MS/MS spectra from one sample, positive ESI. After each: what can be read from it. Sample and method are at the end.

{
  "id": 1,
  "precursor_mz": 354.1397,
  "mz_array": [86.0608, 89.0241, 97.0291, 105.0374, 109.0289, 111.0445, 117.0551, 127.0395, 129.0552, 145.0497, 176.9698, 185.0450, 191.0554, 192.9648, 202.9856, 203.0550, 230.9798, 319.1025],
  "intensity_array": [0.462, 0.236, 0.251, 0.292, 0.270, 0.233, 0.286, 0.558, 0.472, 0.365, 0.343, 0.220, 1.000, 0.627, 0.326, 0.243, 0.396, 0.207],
  "annotation": ["", "C3H5O3+", "C5H5O2+", "", "C6H5O2+", "C6H7O2+", "C5H9O3+", "C6H7O3+", "C6H9O3+", "C6H9O4+", "", "C8H9O5+", "C7H11O6+", "", "", "C8H11O6+", "", "C13H19O9+ (loss of H2O + NH3)"]
}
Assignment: Best ion formula, uncertain: C13H24NO10+. (p = 0.68). It comes off at 1.8 min.

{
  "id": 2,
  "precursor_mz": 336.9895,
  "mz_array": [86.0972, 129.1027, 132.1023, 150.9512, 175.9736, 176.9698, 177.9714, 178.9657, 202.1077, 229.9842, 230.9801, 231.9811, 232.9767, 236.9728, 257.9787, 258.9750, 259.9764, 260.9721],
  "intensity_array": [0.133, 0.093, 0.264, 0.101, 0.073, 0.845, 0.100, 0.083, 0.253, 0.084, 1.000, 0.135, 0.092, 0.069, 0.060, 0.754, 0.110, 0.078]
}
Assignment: Reads as inorganic or metal-containing ion. (p = 0.80). It comes off at 2.0 min.

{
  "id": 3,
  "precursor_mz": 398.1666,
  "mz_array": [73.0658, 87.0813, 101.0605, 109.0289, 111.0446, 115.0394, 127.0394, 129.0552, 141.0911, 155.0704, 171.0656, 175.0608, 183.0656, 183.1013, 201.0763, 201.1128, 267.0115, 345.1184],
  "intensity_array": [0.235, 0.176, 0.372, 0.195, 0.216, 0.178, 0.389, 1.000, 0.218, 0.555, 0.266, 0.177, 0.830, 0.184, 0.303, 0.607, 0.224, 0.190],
  "annotation": ["C4H9O+", "C5H11O+", "C5H9O2+", "C6H5O2+", "C6H7O2+", "C5H7O3+", "C6H7O3+", "C6H9O3+", "C8H13O2+", "C8H11O3+", "C8H11O4+", "C7H11O5+", "C9H11O4+", "C10H15O3+", "C9H13O5+", "C10H17O4+", "", "C15H21O9+ (loss of 2 H2O + NH3)"]
}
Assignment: Best ion formula, uncertain: C15H28NO11+. This scan alone may not settle the call. (p = 0.66). It comes off at 2.1 min.

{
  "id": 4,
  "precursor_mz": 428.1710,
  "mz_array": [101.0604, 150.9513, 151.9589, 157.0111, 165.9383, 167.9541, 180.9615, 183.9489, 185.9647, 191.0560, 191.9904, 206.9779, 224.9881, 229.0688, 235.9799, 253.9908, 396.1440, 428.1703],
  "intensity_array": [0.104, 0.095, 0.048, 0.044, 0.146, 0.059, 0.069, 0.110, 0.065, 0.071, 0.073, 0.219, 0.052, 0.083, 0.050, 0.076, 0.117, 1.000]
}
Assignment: By mass alone: 101.0604 C5H9O2+. It comes off at 2.1 min.

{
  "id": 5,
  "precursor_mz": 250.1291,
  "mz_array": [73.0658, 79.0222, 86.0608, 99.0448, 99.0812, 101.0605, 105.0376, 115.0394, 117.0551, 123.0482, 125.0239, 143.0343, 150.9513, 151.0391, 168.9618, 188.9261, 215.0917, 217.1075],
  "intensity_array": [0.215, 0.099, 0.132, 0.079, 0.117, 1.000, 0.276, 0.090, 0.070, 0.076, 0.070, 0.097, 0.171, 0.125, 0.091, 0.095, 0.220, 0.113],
  "annotation": ["C4H9O+", "", "", "C5H7O2+", "C6H11O+", "C5H9O2+", "", "C5H7O3+", "C5H9O3+", "", "C6H5O3+", "", "", "C8H7O3+ (loss of C2H13NO3)", "", "", "C10H15O5+ (loss of H2O + NH3)", ""]
}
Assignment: Best ion formula, uncertain: C10H20NO6+. This scan alone may not settle the call. (p = 0.72). It comes off at 2.1 min.

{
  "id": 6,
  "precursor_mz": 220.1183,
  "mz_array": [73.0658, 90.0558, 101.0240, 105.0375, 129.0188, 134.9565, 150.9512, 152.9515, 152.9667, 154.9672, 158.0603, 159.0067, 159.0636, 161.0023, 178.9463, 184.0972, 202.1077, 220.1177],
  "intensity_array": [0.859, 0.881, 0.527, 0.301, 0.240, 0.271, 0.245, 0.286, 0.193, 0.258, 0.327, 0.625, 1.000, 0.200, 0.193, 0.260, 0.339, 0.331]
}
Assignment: Likely formula C9H17NO5 ([M+H]+, ion C9H18NO5+). It comes off at 2.1 min.

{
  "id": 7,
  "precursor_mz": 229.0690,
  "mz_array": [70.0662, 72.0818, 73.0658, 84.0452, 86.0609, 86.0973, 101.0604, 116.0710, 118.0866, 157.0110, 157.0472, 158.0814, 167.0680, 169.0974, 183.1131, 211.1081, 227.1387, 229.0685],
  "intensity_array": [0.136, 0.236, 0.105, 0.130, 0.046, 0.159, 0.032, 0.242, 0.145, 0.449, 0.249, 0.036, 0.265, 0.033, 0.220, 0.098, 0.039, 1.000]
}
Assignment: By mass alone: 101.0604 C5H9O2+, 86.0609 C4H8NO+, 84.0452 C4H6NO+, 73.0658 C4H9O+, 70.0662 C4H8N+. Commonly read as 84.0452 (glutamate or glutamine fragment), 70.0662 (proline immonium), though other structures fit. It comes off at 2.1 min.

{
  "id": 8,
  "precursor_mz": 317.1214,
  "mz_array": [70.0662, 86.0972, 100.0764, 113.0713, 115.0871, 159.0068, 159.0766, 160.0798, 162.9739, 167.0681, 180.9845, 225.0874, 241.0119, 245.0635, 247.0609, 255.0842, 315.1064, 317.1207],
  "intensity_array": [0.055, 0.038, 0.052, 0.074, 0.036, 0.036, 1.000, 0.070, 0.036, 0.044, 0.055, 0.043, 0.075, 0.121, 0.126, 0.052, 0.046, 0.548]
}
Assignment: Best ion formula, uncertain: C12H22NaO8+. This ion alone may not settle the call. It comes off at 1.9 min.

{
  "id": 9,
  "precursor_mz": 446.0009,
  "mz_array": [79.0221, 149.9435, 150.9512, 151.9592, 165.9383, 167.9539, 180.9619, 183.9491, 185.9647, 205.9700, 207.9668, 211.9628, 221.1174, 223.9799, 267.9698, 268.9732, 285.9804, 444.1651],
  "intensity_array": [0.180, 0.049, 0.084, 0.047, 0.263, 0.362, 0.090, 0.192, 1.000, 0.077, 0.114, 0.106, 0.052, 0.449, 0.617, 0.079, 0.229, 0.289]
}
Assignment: Reads as inorganic or metal-containing ion. (p = 0.80). It comes off at 2.0 min.

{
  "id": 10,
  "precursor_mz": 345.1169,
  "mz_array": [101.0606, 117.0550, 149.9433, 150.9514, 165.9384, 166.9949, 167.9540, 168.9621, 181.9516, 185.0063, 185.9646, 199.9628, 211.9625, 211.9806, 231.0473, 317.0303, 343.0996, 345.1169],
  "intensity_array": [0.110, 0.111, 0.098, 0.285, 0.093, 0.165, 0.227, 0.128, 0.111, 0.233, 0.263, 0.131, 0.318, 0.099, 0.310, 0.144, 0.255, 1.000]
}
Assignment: Reads as metal adduct ion. (p = 0.54). It comes off at 1.8 min.

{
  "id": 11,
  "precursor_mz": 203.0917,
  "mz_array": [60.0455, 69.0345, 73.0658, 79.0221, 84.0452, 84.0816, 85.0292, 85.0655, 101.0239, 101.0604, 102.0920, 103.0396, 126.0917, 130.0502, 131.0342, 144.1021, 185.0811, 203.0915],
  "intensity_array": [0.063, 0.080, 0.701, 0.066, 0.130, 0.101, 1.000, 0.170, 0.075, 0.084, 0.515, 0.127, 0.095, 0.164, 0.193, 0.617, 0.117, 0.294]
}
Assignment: Neutral losses: H2O to 185.0811. By mass alone: 130.0502 C5H8NO3+, 103.0396 C4H7O3+, 101.0604 C5H9O2+, 101.0239 C4H5O3+, 85.0655 C5H9O+, 85.0292 C4H5O2+, 84.0816 C5H10N+, 84.0452 C4H6NO+, 73.0658 C4H9O+, 69.0345 C4H5O+, 60.0455 C2H6NO+. It comes off at 2.0 min.

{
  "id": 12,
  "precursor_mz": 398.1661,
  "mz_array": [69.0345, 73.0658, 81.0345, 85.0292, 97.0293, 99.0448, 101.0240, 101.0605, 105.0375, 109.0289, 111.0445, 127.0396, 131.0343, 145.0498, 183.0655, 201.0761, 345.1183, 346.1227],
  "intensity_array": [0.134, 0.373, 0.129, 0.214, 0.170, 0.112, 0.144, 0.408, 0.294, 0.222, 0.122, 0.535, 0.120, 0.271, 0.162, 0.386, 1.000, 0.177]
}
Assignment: By mass alone: 127.0396 C6H7O3+, 111.0445 C6H7O2+, 109.0289 C6H5O2+, 101.0605 C5H9O2+, 101.0240 C4H5O3+, 99.0448 C5H7O2+, 97.0293 C5H5O2+, 85.0292 C4H5O2+, 81.0345 C5H5O+, 73.0658 C4H9O+, 69.0345 C4H5O+. It comes off at 1.8 min.

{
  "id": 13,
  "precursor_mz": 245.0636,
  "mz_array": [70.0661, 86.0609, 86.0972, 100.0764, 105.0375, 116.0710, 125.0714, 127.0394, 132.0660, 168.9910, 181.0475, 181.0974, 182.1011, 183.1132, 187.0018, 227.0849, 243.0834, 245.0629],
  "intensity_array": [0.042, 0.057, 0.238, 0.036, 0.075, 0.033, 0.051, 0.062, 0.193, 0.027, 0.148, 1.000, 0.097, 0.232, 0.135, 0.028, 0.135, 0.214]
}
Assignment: Neutral losses: CH2O2 + H2O to 181.0475. By mass alone: 125.0714 C6H9N2O+, 86.0609 C4H8NO+. It comes off at 1.8 min.

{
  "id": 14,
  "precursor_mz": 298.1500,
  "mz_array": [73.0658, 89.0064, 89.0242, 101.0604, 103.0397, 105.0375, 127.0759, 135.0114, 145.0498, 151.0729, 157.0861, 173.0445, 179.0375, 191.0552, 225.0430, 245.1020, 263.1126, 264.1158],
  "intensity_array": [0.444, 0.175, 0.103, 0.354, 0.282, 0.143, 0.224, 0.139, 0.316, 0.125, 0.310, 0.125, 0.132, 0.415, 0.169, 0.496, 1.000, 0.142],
  "annotation": ["C4H9O+", "", "C3H5O3+", "C5H9O2+", "C4H7O3+", "", "C7H11O2+", "", "C6H9O4+", "", "C8H13O3+", "", "", "", "", "C11H17O6+ (loss of 2 H2O + NH3)", "C11H19O7+ (loss of H2O + NH3)", ""]
}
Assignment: Likely formula C11H20O8 ([M+NH4]+, ion C11H24NO8+). This scan alone may not settle the call. (p = 0.87). It comes off at 1.9 min.

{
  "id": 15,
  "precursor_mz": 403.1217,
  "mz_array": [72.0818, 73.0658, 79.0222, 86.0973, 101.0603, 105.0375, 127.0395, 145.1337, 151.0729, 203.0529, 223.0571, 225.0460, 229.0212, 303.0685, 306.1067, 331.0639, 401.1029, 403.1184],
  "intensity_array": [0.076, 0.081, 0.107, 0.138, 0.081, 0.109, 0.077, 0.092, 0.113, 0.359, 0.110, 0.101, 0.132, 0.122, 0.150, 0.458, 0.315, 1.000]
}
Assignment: By mass alone: 127.0395 C6H7O3+, 101.0603 C5H9O2+, 86.0973 C5H12N+, 73.0658 C4H9O+, 72.0818 C4H10N+. Commonly read as 86.0973 (leucine or isoleucine immonium), though other structures fit. It comes off at 2.0 min.

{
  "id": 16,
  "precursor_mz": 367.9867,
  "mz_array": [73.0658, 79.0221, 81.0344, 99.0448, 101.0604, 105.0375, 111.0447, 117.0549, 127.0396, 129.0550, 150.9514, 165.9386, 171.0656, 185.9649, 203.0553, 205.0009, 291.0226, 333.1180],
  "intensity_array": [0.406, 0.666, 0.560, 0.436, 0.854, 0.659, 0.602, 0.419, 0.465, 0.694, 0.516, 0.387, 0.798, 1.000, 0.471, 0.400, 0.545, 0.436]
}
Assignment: By mass alone: 129.0550 C6H9O3+, 127.0396 C6H7O3+, 117.0549 C5H9O3+, 111.0447 C6H7O2+, 101.0604 C5H9O2+, 99.0448 C5H7O2+, 81.0344 C5H5O+, 73.0658 C4H9O+. Candidate ion formulas, none certain: C9H12N3O7P2S+ 0.17. It comes off at 2.1 min.

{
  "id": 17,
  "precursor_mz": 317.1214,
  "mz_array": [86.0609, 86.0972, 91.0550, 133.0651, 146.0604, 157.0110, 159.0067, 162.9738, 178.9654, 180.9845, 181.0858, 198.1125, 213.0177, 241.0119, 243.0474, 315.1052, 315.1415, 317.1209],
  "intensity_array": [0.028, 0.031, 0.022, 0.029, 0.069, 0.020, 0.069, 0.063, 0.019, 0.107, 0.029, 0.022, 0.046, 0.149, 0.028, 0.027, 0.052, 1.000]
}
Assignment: By mass alone: 91.0550 C7H7+, 86.0972 C5H12N+, 86.0609 C4H8NO+. Commonly read as 86.0972 (leucine or isoleucine immonium), though other structures fit. It comes off at 2.1 min.

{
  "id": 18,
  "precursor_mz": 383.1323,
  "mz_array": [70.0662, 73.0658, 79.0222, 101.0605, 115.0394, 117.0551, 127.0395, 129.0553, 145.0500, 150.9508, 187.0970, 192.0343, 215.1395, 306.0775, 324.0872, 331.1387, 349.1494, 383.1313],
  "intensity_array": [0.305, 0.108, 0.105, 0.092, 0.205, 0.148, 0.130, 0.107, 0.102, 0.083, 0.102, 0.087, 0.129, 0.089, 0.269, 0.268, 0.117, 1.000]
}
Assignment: By mass alone: 129.0553 C6H9O3+, 127.0395 C6H7O3+, 117.0551 C5H9O3+, 115.0394 C5H7O3+, 101.0605 C5H9O2+, 73.0658 C4H9O+, 70.0662 C4H8N+. Commonly read as 70.0662 (proline immonium), though other structures fit. It comes off at 2.1 min.

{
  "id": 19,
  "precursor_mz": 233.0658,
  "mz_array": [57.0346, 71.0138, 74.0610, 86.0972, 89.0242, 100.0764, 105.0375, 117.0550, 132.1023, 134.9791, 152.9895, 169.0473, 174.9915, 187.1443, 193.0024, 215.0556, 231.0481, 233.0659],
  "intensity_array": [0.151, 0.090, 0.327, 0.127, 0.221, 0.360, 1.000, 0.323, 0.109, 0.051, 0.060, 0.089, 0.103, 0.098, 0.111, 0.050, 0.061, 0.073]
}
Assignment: Neutral losses: C6H8O6 to 57.0346. By mass alone: 117.0550 C5H9O3+, 89.0242 C3H5O3+, 74.0610 C3H8NO+, 71.0138 C3H3O2+. It comes off at 1.8 min.

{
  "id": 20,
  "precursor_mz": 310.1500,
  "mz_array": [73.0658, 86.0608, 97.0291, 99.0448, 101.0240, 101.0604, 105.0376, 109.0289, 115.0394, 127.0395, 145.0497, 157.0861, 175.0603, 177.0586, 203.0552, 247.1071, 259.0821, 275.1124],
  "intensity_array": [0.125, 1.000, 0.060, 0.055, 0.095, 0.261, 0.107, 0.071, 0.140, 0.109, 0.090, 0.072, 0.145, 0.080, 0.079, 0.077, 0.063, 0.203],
  "annotation": ["C4H9O+", "", "C5H5O2+", "C5H7O2+", "C4H5O3+", "C5H9O2+", "", "C6H5O2+", "C5H7O3+", "C6H7O3+", "C6H9O4+", "C8H13O3+", "C7H11O5+", "", "", "", "", "C12H19O7+ (loss of H2O + NH3)"]
}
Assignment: Best ion formula, uncertain: C12H24NO8+. This scan alone may not settle the call. (p = 0.73). It comes off at 1.8 min.

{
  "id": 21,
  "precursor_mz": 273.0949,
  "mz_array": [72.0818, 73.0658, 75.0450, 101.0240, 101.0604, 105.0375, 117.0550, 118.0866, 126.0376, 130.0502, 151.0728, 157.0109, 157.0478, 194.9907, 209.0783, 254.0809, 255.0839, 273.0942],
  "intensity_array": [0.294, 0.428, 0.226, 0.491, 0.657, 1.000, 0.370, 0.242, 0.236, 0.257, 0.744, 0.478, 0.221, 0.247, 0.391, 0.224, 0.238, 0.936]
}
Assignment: By mass alone: 130.0502 C5H8NO3+, 118.0866 C5H12NO2+, 117.0550 C5H9O3+, 101.0604 C5H9O2+, 101.0240 C4H5O3+, 75.0450 C3H7O2+, 73.0658 C4H9O+, 72.0818 C4H10N+. It comes off at 2.0 min.

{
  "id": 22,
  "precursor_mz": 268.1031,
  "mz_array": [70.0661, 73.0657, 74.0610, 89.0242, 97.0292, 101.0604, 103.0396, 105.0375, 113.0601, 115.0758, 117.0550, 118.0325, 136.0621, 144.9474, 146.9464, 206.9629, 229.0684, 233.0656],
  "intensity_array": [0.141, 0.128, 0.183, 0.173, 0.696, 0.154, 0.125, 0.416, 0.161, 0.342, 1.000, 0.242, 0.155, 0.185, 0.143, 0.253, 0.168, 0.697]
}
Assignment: Neutral losses: C5H8O4 to 136.0621. By mass alone: 117.0550 C5H9O3+, 103.0396 C4H7O3+, 101.0604 C5H9O2+, 89.0242 C3H5O3+, 74.0610 C3H8NO+, 73.0657 C4H9O+, 70.0661 C4H8N+. It comes off at 2.0 min.

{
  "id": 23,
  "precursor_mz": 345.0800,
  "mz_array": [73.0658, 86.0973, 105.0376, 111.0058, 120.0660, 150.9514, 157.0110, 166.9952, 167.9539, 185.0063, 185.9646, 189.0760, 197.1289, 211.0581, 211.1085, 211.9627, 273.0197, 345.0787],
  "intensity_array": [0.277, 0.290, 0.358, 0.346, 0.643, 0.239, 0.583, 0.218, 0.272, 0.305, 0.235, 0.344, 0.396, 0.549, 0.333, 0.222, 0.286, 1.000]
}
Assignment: By mass alone: 120.0660 C4H10NO3+, 86.0973 C5H12N+, 73.0658 C4H9O+. Commonly read as 86.0973 (leucine or isoleucine immonium), though other structures fit. It comes off at 2.1 min.

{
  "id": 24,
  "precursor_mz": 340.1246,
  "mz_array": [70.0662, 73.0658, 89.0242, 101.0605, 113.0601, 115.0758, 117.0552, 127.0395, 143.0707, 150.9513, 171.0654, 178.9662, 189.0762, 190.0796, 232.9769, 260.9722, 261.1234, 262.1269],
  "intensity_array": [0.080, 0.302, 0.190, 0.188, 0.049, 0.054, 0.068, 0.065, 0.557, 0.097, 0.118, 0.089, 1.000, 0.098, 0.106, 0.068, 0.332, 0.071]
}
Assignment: By mass alone: 127.0395 C6H7O3+, 117.0552 C5H9O3+, 115.0758 C6H11O2+, 101.0605 C5H9O2+, 89.0242 C3H5O3+, 73.0658 C4H9O+, 70.0662 C4H8N+. It comes off at 2.1 min.

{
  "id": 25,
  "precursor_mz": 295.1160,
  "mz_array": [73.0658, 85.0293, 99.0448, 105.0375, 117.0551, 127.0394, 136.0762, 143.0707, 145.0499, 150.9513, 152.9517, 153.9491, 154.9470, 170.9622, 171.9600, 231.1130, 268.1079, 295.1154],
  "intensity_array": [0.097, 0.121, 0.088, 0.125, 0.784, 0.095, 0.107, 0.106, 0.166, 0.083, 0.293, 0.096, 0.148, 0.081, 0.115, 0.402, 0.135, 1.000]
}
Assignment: By mass alone: 136.0762 C8H10NO+, 117.0551 C5H9O3+, 99.0448 C5H7O2+, 85.0293 C4H5O2+, 73.0658 C4H9O+. It comes off at 2.1 min.

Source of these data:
Sample origin: Fusarium fujikuroi
Acquired on: Q Exactive
Study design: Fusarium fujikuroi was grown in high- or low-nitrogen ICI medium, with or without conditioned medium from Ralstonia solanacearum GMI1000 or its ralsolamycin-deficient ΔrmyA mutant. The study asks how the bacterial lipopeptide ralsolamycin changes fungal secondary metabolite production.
Sample metadata: treatment: conditioned medium of R. solanacearum GMI1000 (ralsolamycin producer); material: culture extract; medium: low-nitrogen ICI medium (6 mM NH4NO3)
Data set: Fusarium
